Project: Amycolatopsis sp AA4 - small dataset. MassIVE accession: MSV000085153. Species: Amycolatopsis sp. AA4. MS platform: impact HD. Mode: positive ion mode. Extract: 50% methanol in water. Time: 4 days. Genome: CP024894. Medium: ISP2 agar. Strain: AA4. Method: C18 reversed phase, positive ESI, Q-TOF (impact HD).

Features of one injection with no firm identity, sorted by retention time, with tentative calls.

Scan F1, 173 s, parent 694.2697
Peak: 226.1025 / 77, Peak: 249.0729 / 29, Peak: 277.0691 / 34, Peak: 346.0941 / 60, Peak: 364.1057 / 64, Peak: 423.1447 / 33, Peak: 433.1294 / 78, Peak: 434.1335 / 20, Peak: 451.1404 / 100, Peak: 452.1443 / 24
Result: Formula candidates: C28H44N3O17+ (score 0.10, explains 93%).

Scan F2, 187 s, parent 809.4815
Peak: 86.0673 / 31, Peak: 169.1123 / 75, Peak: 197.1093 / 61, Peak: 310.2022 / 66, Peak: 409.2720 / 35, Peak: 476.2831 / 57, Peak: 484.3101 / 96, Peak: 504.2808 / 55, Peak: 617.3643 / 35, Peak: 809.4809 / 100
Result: No confident match or formula.

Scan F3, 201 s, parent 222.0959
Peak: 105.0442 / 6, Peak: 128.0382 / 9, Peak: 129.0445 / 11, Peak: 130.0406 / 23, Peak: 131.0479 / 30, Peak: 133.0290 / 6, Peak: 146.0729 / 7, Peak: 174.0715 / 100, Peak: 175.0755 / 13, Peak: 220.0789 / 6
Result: Unknown.

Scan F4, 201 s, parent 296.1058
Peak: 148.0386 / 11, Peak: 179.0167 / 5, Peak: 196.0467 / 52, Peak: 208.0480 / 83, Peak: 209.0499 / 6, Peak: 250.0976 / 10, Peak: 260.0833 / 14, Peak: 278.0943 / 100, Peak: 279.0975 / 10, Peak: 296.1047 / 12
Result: Neutral losses: H2O to 278.0943, 2 H2O to 260.0833. Peaks explained: 278.0943 C15H17ClNO2+, 260.0833 C15H15ClNO+. Best ion formula, uncertain: C15H19ClNO3+.

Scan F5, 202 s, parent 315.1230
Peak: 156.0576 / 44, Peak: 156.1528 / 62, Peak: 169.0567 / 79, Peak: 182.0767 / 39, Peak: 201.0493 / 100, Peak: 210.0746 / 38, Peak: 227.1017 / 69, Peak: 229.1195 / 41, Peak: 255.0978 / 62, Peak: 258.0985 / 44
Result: Best ion formula, uncertain: C18H19O5+. Some main peaks are unassigned, so the spectrum may be mixed.

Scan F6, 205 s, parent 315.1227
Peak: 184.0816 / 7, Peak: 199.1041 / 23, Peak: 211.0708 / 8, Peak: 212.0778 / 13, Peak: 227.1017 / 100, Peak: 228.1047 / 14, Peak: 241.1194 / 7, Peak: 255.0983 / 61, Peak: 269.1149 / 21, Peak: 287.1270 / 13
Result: Neutral losses: CO to 287.1270. Best ion formula, uncertain: C18H19O5+. This scan alone may not settle the call. Some main peaks are unassigned, so the spectrum may be mixed.

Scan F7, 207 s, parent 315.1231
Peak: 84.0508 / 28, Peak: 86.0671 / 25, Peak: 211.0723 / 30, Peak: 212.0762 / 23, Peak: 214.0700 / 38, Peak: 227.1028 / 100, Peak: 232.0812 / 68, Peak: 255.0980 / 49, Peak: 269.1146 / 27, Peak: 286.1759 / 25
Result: Best ion formula, uncertain: C18H19O5+. Some main peaks are unassigned, so the spectrum may be mixed.

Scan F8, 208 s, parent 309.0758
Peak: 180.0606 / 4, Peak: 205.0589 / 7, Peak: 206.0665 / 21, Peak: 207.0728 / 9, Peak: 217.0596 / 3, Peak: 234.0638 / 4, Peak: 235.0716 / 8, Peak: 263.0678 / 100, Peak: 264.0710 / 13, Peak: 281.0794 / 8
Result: Best ion formula, uncertain: C18H13O5+. This scan alone may not settle the call.
